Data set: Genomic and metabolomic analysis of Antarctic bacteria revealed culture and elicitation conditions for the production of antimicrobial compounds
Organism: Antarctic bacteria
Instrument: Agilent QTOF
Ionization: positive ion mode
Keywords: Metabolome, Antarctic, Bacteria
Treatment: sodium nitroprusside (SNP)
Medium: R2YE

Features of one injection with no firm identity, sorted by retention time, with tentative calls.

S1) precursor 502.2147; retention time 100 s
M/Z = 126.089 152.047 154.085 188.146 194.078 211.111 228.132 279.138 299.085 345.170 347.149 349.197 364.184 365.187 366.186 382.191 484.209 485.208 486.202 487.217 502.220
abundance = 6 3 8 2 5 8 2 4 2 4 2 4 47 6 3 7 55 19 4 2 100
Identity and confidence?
Ranked ion formulas (unconfirmed): C23H33N3NaO8+ (91% of fragment height). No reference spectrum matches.

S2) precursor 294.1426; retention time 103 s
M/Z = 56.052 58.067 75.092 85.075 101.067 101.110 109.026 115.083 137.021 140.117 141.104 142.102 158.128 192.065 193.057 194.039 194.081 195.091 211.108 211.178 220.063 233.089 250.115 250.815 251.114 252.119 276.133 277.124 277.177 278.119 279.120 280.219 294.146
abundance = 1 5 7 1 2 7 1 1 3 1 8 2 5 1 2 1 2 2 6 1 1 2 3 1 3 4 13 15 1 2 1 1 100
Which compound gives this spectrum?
Precursor loses H2O to 276.133. By mass alone: 75.092 C3H11N2+. No formula scored well. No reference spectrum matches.

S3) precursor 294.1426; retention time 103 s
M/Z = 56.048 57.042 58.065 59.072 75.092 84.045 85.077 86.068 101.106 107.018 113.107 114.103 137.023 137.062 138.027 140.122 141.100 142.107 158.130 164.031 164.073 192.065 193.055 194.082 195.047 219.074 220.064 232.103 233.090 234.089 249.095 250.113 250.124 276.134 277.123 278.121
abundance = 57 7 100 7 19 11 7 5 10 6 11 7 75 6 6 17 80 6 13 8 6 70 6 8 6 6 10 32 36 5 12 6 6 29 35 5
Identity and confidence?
Tentative composition C14H20N3O4+.
Structure candidates for C14H19N3O4 [M+H]+, most likely first: CC1OC(c2cccc(O)c2O)=NC1C(=O)NCCCN (in silico) 13%; none of these 87%
Peak formulas, by exact mass: m/z 56.048 C3H6N+; m/z 58.065 C3H8N+; m/z 75.092 C3H11N2+; m/z 84.045 C4H6NO+; m/z 85.077 C4H9N2+; m/z 101.106 C5H13N2+; m/z 113.107 C6H13N2+; m/z 137.023 C7H5O3+; m/z 192.065 C10H10NO3+; m/z 194.082 C10H12NO3+; m/z 219.074 C11H11N2O3+ (loss of C3H9NO); m/z 233.090 C12H13N2O3+ (loss of C2H7NO); m/z 276.134 C14H18N3O3+ (loss of H2O)

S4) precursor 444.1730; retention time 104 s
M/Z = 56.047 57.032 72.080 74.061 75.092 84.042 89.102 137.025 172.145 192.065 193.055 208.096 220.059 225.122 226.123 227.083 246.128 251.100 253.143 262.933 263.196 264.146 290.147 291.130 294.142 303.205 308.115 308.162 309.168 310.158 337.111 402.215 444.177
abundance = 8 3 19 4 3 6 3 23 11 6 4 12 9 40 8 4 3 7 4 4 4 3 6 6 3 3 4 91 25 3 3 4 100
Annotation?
[M+H]+ of C22H25N3O7, probably Photobactin, CC1OC(c2cccc(O)c2O)=NC1C(=O)NCCCCNC(=O)c1cccc(O)c1O. Class: Benzene and substituted derivatives.
Structure candidates for C22H25N3O7 [M+H]+, most likely first: Photobactin, CC1OC(c2cccc(O)c2O)=NC1C(=O)NCCCCNC(=O)c1cccc(O)c1O 70%; none of these 30%
Peak formulas, by exact mass: m/z 72.080 C4H10N+; m/z 74.061 C3H8NO+; m/z 192.065 C10H10NO3+; m/z 208.096 C11H14NO3+ from *CCCCNC(=O)c1cccc(O)c1O; m/z 220.059 C11H10NO4+ from *C(=O)C1N=C(c2cccc(O)c2O)OC1C; m/z 225.122 C11H17N2O3+ from *NCCCCNC(=O)c1cccc(O)c1O; m/z 253.143 C14H21O4+; m/z 444.177 C22H26N3O7+ (precursor)

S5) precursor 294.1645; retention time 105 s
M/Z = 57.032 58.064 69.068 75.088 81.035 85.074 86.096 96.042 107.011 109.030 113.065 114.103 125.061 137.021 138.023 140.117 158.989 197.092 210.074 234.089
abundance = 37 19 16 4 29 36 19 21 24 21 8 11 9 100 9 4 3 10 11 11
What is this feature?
Precursor loses C6H12O6 to 114.103. By mass alone: 86.096 C5H12N+, 81.035 C5H5O+, 69.068 C5H9+, 58.064 C3H8N+, 57.032 C3H5O+. Possible markers: 86.096 (leucine or isoleucine immonium). No formula scored well. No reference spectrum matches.

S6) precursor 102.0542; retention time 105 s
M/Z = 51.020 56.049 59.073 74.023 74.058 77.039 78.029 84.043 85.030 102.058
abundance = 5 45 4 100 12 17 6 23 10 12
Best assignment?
[M+H]+ of C4H7NO2, probably Homoserine lactone, NC1CCOC1=O. Class: Carboxylic acids and derivatives.
Structure candidates for C4H7NO2 [M+H]+, most likely first: Homoserine lactone, NC1CCOC1=O 74%; none of these 26%
Peak formulas, by exact mass: m/z 56.049 C3H6N+ (loss of CH2O2); m/z 74.023 C2H4NO2+ (loss of C2H4); m/z 84.043 C4H6NO+ (loss of H2O); m/z 85.030 C4H5O2+ (loss of NH3)

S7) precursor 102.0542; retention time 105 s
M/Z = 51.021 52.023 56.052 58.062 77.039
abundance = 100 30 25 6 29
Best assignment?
Tentative composition C4H8NO2+. Much of the strong signal is not assigned to this ion.

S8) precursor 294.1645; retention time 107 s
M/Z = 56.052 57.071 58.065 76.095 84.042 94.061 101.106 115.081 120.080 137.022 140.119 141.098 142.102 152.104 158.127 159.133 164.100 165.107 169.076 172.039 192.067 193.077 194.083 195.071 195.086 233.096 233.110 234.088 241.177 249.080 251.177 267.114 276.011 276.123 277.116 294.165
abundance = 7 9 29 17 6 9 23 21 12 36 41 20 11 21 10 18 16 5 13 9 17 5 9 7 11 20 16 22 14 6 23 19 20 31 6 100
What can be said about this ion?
By mass alone: 158.127 C7H16N3O+, 120.080 C8H10N+, 101.106 C5H13N2+, 58.065 C3H8N+, 57.071 C4H9+. Possible markers: 120.080 (phenylalanine immonium). No formula scored well. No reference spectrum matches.

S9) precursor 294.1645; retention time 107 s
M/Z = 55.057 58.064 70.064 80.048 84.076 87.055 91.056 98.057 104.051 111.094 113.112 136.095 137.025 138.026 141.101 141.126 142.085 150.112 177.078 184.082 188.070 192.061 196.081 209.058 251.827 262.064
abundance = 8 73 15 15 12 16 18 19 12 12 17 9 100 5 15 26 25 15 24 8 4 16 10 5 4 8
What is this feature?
By mass alone: 136.095 C5H14NO3+, 87.055 C3H7N2O+, 70.064 C4H8N+, 58.064 C3H8N+. No formula scored well. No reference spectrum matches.

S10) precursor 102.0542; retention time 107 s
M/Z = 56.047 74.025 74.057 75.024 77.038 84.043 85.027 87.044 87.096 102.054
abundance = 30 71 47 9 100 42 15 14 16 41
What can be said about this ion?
The ion is C4H8NO2+. A better scan would help confirm this.

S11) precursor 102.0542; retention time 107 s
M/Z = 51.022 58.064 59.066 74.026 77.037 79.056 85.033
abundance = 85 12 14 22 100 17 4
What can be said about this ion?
The ion is C4H8NO2+. A better scan would help confirm this. Much of the strong signal is not assigned to this ion.

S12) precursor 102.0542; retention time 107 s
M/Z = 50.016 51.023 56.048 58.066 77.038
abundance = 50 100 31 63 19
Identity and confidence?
C4H8NO2+; most likely C4H7NO2 as [M+H]+. No structure assigned.

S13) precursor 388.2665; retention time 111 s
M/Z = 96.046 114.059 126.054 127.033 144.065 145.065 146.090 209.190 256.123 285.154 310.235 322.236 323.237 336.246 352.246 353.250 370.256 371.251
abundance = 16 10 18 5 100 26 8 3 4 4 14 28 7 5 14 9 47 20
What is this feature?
Precursor loses H2O to 370.256, 2 H2O to 352.246. No formula scored well. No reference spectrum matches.

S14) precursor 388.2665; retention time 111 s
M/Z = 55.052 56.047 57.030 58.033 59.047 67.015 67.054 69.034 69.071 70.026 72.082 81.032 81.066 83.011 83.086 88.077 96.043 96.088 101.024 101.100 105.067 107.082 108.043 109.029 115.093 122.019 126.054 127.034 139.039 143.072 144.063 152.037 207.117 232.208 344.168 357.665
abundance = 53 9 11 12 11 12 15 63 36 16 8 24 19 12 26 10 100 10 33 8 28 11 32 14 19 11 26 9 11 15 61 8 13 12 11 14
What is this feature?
By mass alone: 83.086 C6H11+, 69.071 C5H9+. No formula scored well. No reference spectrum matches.

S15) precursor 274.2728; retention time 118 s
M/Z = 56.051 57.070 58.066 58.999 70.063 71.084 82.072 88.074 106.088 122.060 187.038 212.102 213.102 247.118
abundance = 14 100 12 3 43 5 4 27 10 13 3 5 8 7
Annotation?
The ion is C16H36NO2+. A better scan would help confirm this.
Peak formulas, by exact mass: m/z 57.070 C4H9+

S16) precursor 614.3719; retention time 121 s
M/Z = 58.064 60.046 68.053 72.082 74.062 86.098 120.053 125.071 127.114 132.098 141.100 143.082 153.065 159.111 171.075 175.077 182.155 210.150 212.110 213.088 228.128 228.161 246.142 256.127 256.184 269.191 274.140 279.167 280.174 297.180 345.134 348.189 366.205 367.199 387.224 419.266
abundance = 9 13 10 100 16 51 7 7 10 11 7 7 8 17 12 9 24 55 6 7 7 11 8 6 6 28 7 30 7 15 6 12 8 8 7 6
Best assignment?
C29H52N5O9+; most likely C29H51N5O9 as [M+H]+. No structure assigned. A better scan would help confirm this.
Structure candidates for C29H51N5O9 [M+H]+, most likely first: Stephensiolide B, CCCCCCCC(=O)NC1C(=O)NC(CO)C(=O)NC(CO)C(=O)NC(C(C)C)C(=O)NC(C(C)CC)C(=O)OC1C 11%; none of these 89%
Peak formulas, by exact mass: m/z 58.064 C3H8N+; m/z 72.082 C4H10N+; m/z 125.071 C6H9N2O+; m/z 143.082 C6H11N2O2+; m/z 153.065 C7H9N2O2+; m/z 159.111 C7H15N2O2+; m/z 171.075 C7H11N2O3+; m/z 182.155 C11H20NO+; m/z 210.150 C12H20NO2+; m/z 228.128 C5H18N5O5+; m/z 246.142 C10H20N3O4+; m/z 269.191 C19H25O+; m/z 297.180 C15H25N2O4+; m/z 366.205 C18H28N3O5+; m/z 367.199 C17H27N4O5+; m/z 387.224 C17H31N4O6+
